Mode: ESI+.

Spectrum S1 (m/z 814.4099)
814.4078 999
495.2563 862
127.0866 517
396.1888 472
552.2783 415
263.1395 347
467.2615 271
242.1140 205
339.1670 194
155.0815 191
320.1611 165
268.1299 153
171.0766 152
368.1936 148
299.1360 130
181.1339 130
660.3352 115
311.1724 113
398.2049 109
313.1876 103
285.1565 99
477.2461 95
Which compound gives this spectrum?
Best ion formula, uncertain: C38H56N9O11+. Another ion of the same compound would help confirm this. Confidence 0.80. RT = 4.1 min.
Peaks: 171.0766 C7H11N2O3+; 181.1339 C10H17N2O+; 263.1395 C14H19N2O3+; 660.3352 C31H46N7O9+; 814.4078 C38H56N9O11+ precursor

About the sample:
Organism or sample type: Burkholderia
Acquired on: Orbitrap ID-X
Extract: XAD resin
Medium: 2S4G
Method: Orbitrap ID-X LC-MS/MS
Title: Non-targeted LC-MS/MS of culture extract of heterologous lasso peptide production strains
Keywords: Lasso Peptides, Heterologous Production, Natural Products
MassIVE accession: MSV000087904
